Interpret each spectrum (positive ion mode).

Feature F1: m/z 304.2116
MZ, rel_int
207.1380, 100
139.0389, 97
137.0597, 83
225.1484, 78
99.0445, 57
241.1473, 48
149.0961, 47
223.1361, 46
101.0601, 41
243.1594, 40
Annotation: Tentative composition C15H30NO5+. A better scan would help confirm this. Retention time: 127 s.

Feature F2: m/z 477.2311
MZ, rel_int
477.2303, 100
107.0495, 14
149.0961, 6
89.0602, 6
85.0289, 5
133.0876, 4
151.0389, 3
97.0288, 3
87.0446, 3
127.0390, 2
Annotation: Small ions: 149.0961 C10H13O+, 127.0390 C6H7O3+, 107.0495 C7H7O+, 97.0288 C5H5O2+, 89.0602 C4H9O2+, 87.0446 C4H7O2+, 85.0289 C4H5O2+. Possible markers: 89.0602 (polyethylene glycol unit). Retention time: 127 s.

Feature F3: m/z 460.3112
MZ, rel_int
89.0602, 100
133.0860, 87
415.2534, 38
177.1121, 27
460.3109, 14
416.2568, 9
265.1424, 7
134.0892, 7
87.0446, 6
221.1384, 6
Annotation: Tentatively PEG-10EO, CCOCCOCCOCCOCCOCCOCCOCCOCCOCCO (C20H42O10, [M+NH4]+). Estimated probability 0.55. Retention time: 129 s.
Assigned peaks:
- 87.0446 = C4H7O2+
- 89.0602 = C4H9O2+
- 133.0860 = C6H13O3+
- 177.1121 = C8H17O4+
- 221.1384 = C10H21O5+
- 415.2534 = C18H39O10+ (C2H7N lost)
- 460.3109 = precursor
Ranked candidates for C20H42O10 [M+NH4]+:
- PEG-10EO, CCOCCOCCOCCOCCOCCOCCOCCOCCOCCO 0.55
- other 0.45

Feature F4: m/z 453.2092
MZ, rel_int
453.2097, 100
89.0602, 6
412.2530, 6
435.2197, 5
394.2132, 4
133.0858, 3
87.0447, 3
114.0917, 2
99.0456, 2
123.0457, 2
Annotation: Small ions: 133.0858 C6H13O3+, 114.0917 C6H12NO+, 89.0602 C4H9O2+, 87.0447 C4H7O2+. Possible markers: 133.0858 (polyethylene glycol unit), 89.0602 (polyethylene glycol unit). Retention time: 130 s.

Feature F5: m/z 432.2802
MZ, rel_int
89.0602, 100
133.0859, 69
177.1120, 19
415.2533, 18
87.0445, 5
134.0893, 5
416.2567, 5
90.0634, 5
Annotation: [M+NH4]+ of C18H38O10, probably Nonaethylene glycol, OCCOCCOCCOCCOCCOCCOCCOCCOCCO. Estimated probability 0.88. Retention time: 130 s.
Assigned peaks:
- 87.0445 = C4H7O2+
- 89.0602 = C4H9O2+ (piece *CCOCCO)
- 133.0859 = C6H13O3+ (piece *CCOCCOCCO)
- 177.1120 = C8H17O4+ (piece *CCOCCOCCOCCO)
- 415.2533 = C18H39O10+ (NH3 lost)
Ranked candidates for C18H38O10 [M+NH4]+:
- Nonaethylene glycol, OCCOCCOCCOCCOCCOCCOCCOCCOCCO 0.88
- other 0.12

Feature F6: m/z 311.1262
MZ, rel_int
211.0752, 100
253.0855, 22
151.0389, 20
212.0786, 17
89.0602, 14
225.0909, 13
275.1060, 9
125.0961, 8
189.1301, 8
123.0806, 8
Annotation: Small ions: 125.0961 C8H13O+, 123.0806 C8H11O+, 89.0602 C4H9O2+. Candidate ion formulas, none certain: C11H23N2O6S+ 0.14. Retention time: 130 s.

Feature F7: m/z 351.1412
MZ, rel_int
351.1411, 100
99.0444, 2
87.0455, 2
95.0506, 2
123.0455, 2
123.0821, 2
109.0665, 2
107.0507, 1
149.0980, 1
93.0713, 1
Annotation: Tentative composition C16H24NaO7+. A better scan would help confirm this. Retention time: 130 s.

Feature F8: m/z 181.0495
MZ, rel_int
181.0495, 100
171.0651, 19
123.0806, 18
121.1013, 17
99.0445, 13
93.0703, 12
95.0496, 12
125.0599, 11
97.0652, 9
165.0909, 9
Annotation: Composition C9H9O4+; not identified further. Retention time: 131 s.

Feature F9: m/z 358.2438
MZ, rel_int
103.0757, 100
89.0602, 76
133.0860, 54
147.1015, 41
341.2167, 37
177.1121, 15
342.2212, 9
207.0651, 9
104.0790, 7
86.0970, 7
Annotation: [M+NH4]+ of C15H32O8, probably COCCOCCOCCOCCOCCOCCOCCO. Estimated probability 0.75. Retention time: 131 s.
Assigned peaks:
- 89.0602 = C4H9O2+
- 103.0757 = C5H11O2+ (piece *CCOCCOC)
- 133.0860 = C6H13O3+
- 147.1015 = C7H15O3+ (piece *CCOCCOCCOC)
- 177.1121 = C8H17O4+ (C7H19NO4 lost)
- 341.2167 = C15H33O8+ (NH3 lost)
Ranked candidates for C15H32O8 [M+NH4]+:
- COCCOCCOCCOCCOCCOCCOCCO 0.75
- other 0.25

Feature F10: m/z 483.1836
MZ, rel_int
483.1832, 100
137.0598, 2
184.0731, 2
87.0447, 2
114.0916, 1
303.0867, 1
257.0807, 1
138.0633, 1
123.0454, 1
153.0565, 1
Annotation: Small ions: 114.0916 C6H12NO+, 87.0447 C4H7O2+. Retention time: 133 s.

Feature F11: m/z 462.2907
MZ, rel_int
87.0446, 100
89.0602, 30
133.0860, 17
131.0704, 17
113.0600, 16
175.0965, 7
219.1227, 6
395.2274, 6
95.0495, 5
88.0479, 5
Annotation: Likely formula C19H40O11 ([M+NH4]+, ion C19H44NO11+). Class: Organooxygen compounds. Estimated probability 0.75. Retention time: 134 s.
Assigned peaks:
- 87.0446 = C4H7O2+
- 89.0602 = C4H9O2+
- 95.0495 = C6H7O+
- 113.0600 = C6H9O2+
- 131.0704 = C6H11O3+
- 133.0860 = C6H13O3+
- 175.0965 = C8H15O4+
- 219.1227 = C10H19O5+
- 395.2274 = C18H35O9+ (CH9NO2 lost)
Ranked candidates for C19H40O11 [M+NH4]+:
- COC(O)COCCOCCOCCOCCOCCOCCOCCOCCO 0.18
- OCCOCCOCCOCCOCCOCCOCCOCCOCCOCO 0.05
- other 0.77

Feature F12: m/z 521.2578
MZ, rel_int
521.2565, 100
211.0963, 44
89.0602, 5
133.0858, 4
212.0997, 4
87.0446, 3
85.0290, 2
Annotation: Tentative composition C22H42NaO12+. This ion alone may not settle the call. Estimated probability 0.67. Retention time: 135 s.
Assigned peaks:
- 85.0290 = C4H5O2+
- 87.0446 = C4H7O2+
- 89.0602 = C4H9O2+
- 133.0858 = C6H13O3+
- 211.0963 = C11H15O4+
- 521.2565 = precursor

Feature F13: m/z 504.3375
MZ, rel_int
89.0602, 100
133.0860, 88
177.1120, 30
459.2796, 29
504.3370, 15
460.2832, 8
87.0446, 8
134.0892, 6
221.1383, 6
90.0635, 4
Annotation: Tentatively CCOCCOCCOCCOCCOCCOCCOCCOCCOCCOCCO (C22H46O11, [M+NH4]+). Estimated probability 0.64. Retention time: 135 s.
Assigned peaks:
- 87.0446 = C4H7O2+
- 89.0602 = C4H9O2+
- 133.0860 = C6H13O3+
- 177.1120 = C8H17O4+
- 221.1383 = C10H21O5+
- 459.2796 = C20H43O11+ (C2H7N lost)
- 504.3370 = precursor
Ranked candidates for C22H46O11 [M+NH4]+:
- CCOCCOCCOCCOCCOCCOCCOCCOCCOCCOCCO 0.64
- OCCOCCOCCOCCOCCCCOCCOCCOCCOCCOCCO 0.03
- other 0.33

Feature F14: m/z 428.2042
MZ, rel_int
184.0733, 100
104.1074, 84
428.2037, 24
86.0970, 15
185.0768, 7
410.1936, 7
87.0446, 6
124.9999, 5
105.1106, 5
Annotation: Likely the lipid LPC 9:1;O2 (C17H34NO9P, [M+H]+). Estimated probability 0.77. Retention time: 136 s.
Assigned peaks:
- 86.0970 = C5H12N+
- 87.0446 = C4H7O2+
- 104.1074 = C5H14NO+
- 124.9999 = C2H6O4P+
- 184.0733 = C5H15NO4P+
- 410.1936 = C17H33NO8P+ (H2O lost)
- 428.2037 = precursor

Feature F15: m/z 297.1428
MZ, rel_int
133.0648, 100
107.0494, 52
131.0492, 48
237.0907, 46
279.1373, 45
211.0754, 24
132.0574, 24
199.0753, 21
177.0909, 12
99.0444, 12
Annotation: Small ions: 107.0494 C7H7O+, 99.0444 C5H7O2+. Retention time: 136 s.

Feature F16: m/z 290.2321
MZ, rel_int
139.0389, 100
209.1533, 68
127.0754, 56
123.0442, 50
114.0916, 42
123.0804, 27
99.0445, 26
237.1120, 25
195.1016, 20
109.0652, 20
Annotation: Likely formula C15H31NO4 ([M+H]+, ion C15H32NO4+). A better scan would help confirm this. Estimated probability 0.72. Retention time: 137 s.
Assigned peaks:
- 99.0445 = C5H7O2+ (C10H25NO2 lost)
- 109.0652 = C7H9O+ (C8H23NO3 lost)
- 114.0916 = C6H12NO+ (C9H20O3 lost)
- 123.0442 = C7H7O2+ (C8H25NO2 lost)
- 123.0804 = C8H11O+ (C7H21NO3 lost)
- 127.0754 = C7H11O2+ (C8H21NO2 lost)
- 209.1533 = C13H21O2+ (C2H11NO2 lost)

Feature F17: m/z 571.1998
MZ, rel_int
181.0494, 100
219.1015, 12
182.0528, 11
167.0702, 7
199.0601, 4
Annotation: Likely formula C26H34O14 ([M+H]+, ion C26H35O14+). Estimated probability 0.88. Retention time: 138 s.
Assigned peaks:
- 167.0702 = C9H11O3+
- 181.0494 = C9H9O4+
- 199.0601 = C9H11O5+
- 219.1015 = C13H15O3+

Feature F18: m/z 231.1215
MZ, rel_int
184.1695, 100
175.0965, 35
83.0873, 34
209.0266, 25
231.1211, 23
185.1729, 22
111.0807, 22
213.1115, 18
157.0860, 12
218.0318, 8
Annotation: Composition C11H19O5+; not identified further. A better scan would help confirm this. Some main peaks are unassigned, so the spectrum may be mixed. Retention time: 138 s.

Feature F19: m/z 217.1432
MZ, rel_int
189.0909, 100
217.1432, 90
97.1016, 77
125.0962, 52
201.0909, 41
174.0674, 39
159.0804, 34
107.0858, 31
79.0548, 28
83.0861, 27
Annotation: Likely formula C11H20O4 ([M+H]+, ion C11H21O4+). Estimated probability 0.81. Retention time: 139 s.
Assigned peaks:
- 79.0548 = C6H7+ (C5H14O4 lost)
- 83.0861 = C6H11+ (C5H10O4 lost)
- 97.1016 = C7H13+ (C4H8O4 lost)
- 107.0858 = C8H11+ (C3H10O4 lost)
- 125.0962 = C8H13O+ (C3H8O3 lost)
- 217.1432 = precursor

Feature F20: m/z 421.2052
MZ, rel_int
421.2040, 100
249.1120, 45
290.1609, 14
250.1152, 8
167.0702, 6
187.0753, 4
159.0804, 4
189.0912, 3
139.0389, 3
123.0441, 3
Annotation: Tentative composition C17H34NaO10+. This ion alone may not settle the call. Estimated probability 0.50. Retention time: 141 s.
Assigned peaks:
- 123.0441 = C7H7O2+
- 139.0389 = C7H7O3+
- 159.0804 = C11H11O+
- 167.0702 = C9H11O3+
- 187.0753 = C12H11O2+
- 189.0912 = C12H13O2+
- 249.1120 = C14H17O4+ (C3H17NaO6 lost)
- 421.2040 = precursor

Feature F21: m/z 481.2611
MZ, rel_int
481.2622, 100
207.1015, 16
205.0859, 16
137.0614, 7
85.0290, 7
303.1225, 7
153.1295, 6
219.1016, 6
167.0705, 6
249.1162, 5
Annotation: Tentative composition C20H42NaO11+. This ion alone may not settle the call. Retention time: 141 s.

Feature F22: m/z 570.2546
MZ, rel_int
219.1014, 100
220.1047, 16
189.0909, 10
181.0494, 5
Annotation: Tentatively 5'-Methoxyisolariciresinol 3alpha-O-beta-glucopyranoside, COc1cc2c(cc1O)C(c1cc(OC)c(O)c(OC)c1)C(COC1OC(CO)C(O)C(O)C1O)C(CO)C2 or a related isomer (C27H36O12, [M+NH4]+). Estimated probability 0.53. Retention time: 143 s.
Assigned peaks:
- 181.0494 = C9H9O4+
- 189.0909 = C12H13O2+
- 219.1014 = C13H15O3+
Ranked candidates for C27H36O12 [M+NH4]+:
- 5'-Methoxyisolariciresinol 3alpha-O-beta-glucopyranoside, COc1cc2c(cc1O)C(c1cc(OC)c(O)c(OC)c1)C(COC1OC(CO)C(O)C(O)C1O)C(CO)C2 0.18
- Lyoniside, COc1cc(C2c3c(cc(OC)c(O)c3OC)CC(CO)C2COC2OCC(O)C(O)C2O)cc(OC)c1O 0.13
- other 0.69

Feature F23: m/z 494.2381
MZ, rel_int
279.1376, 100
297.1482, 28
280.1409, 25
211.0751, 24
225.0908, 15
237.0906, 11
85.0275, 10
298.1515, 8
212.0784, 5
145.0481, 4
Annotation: Likely formula C25H32O9 ([M+NH4]+, ion C25H36NO9+). Retention time: 143 s.

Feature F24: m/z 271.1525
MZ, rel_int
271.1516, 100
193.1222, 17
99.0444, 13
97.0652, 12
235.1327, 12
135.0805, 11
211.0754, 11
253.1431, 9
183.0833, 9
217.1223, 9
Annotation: Losses from the precursor: H2O to 253.1431, 2 H2O to 235.1327. Candidate ion formulas, none certain: C8H24N4O4P+ 0.53. The first would be C8H23N4O4P as [M+H]+. Assuming C8H24N4O4P+: peaks explained: 253.1431 C8H22N4O3P+, 97.0652 C6H9O+. Retention time: 145 s.

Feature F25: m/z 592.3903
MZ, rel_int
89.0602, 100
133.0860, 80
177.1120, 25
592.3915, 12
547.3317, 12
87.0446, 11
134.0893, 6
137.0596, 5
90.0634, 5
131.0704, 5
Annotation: Likely formula C26H54O13 ([M+NH4]+, ion C26H58NO13+). Estimated probability 0.77. Retention time: 145 s.
Assigned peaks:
- 87.0446 = C4H7O2+
- 89.0602 = C4H9O2+
- 131.0704 = C6H11O3+
- 133.0860 = C6H13O3+
- 137.0596 = C8H9O2+
- 177.1120 = C8H17O4+
- 547.3317 = C24H51O13+ (C2H7N lost)
- 592.3915 = precursor
Ranked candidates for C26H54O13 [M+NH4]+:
- CCOCCOCCOCCOCCOCCOCCOCCOCCOCCOCCOCCOCCO 0.43
- OCCOCCOCCOCCOCCOCCCCOCCOCCOCCOCCOCCOCCO 0.05
- other 0.52

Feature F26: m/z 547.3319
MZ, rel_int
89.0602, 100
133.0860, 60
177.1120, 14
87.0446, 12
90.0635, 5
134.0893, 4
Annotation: [M+H]+ of C24H50O13, probably dodecaethylene glycol, OCCOCCOCCOCCOCCOCCOCCOCCOCCOCCOCCOCCO. Estimated probability 0.83. Retention time: 146 s.
Assigned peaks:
- 87.0446 = C4H7O2+
- 89.0602 = C4H9O2+ (piece *CCOCCO)
- 133.0860 = C6H13O3+ (piece *CCOCCOCCO)
- 177.1120 = C8H17O4+ (piece *CCOCCOCCOCCO)
Ranked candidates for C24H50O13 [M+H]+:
- dodecaethylene glycol, OCCOCCOCCOCCOCCOCCOCCOCCOCCOCCOCCOCCO 0.83
- other 0.17

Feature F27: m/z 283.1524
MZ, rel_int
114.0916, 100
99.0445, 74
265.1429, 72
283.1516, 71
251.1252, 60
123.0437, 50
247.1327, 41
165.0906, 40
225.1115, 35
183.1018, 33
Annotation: Losses from the precursor: H2O to 265.1429, 2 H2O to 247.1327. Small ions: 114.0916 C6H12NO+, 99.0445 C5H7O2+. Retention time: 147 s.

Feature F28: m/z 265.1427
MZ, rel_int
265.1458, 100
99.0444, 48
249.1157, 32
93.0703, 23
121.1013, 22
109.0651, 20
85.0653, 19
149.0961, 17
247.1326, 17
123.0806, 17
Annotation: Losses from the precursor: H2O to 247.1326. Small ions: 149.0961 C10H13O+, 123.0806 C8H11O+, 121.1013 C9H13+, 109.0651 C7H9O+, 99.0444 C5H7O2+, 93.0703 C7H9+, 85.0653 C5H9O+. Retention time: 147 s.

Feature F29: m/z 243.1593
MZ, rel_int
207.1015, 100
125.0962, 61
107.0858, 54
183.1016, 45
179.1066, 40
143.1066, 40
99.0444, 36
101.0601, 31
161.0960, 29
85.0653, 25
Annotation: Small ions: 143.1066 C8H15O2+, 125.0962 C8H13O+, 107.0858 C8H11+, 101.0601 C5H9O2+, 99.0444 C5H7O2+, 85.0653 C5H9O+. Retention time: 148 s.

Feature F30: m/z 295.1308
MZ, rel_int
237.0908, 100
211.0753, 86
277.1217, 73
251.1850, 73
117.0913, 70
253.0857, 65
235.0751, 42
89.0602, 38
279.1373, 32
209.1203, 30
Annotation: Candidate ion formulas, none certain: C11H23N2O5S+ 0.58. The first would be C11H22N2O5S as [M+H]+. Assuming C11H23N2O5S+: fragments: 277.1217 C11H21N2O4S+, 253.0857 C8H17N2O5S+, 237.0908 C8H17N2O4S+, 235.0751 C8H15N2O4S+, 211.0753 C6H15N2O4S+, 209.1203 C9H21O3S+, 117.0913 C6H13O2+, 89.0602 C4H9O2+. Retention time: 148 s.

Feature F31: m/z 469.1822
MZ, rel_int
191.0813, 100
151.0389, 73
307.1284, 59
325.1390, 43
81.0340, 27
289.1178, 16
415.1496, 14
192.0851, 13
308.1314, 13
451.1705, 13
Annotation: Losses from the precursor: 3 H2O to 415.1496, C6H10O5 to 307.1284, C6H12O6 to 289.1178. Small ions: 81.0340 C5H5O+. Retention time: 152 s.

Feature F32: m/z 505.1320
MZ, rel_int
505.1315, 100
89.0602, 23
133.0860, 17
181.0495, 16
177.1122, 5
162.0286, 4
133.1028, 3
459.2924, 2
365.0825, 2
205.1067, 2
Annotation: Tentatively 4-Hydroxy-2-methoxyphenol 1-O-(6-O-syringoyl)glucoside, COc1cc(O)ccc1OC1OC(COC(=O)c2cc(OC)c(O)c(OC)c2)C(O)C(O)C1O or a related isomer (C22H26O12, [M+Na]+). Class: Tannins. Estimated probability 0.52. Retention time: 152 s.
Assigned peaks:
- 89.0602 = C4H9O2+
- 133.0860 = C6H13O3+
- 162.0286 = C7H7NaO3+•
- 177.1122 = C8H17O4+
- 181.0495 = C9H9O4+
- 205.1067 = C9H17O5+
- 505.1315 = precursor
Ranked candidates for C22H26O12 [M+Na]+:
- 4-Hydroxy-2-methoxyphenol 1-O-(6-O-syringoyl)glucoside, COc1cc(O)ccc1OC1OC(COC(=O)c2cc(OC)c(O)c(OC)c2)C(O)C(O)C1O 0.20
- COc1cc(OC2OC(COC(=O)c3cc(OC)c(O)c(OC)c3)C(O)C(O)C2O)ccc1O 0.16
- other 0.64

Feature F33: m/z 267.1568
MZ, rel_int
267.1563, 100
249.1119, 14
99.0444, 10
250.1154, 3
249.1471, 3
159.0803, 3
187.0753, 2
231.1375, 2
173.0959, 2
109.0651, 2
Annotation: Composition C13H24NaO4+; not identified further. This ion alone may not settle the call. Retention time: 152 s.

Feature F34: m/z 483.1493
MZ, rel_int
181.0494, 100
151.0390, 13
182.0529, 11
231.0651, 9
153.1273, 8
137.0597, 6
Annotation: Tentatively 4-Hydroxy-2-methoxyphenol 1-O-(6-O-syringoyl)glucoside, COc1cc(O)ccc1OC1OC(COC(=O)c2cc(OC)c(O)c(OC)c2)C(O)C(O)C1O or a related isomer (C22H26O12, [M+H]+). Estimated probability 0.51. Retention time: 153 s.
Assigned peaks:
- 137.0597 = C8H9O2+
- 151.0390 = C8H7O3+
- 153.1273 = C10H17O+
- 181.0494 = C9H9O4+
- 231.0651 = C13H11O4+
Ranked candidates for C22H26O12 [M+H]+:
- COc1cc(OC2OC(COC(=O)c3cc(OC)c(O)c(OC)c3)C(O)C(O)C2O)ccc1O 0.13
- 4-Hydroxy-2-methoxyphenol 1-O-(6-O-syringoyl)glucoside, COc1cc(O)ccc1OC1OC(COC(=O)c2cc(OC)c(O)c(OC)c2)C(O)C(O)C1O 0.07
- other 0.80

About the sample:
Listed for the study as a whole: Homo sapiens, environmental samples
Instrument: Orbitrap (Q-Exactive)
Preparation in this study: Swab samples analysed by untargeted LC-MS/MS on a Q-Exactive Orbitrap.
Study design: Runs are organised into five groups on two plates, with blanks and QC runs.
Sample: material: swab
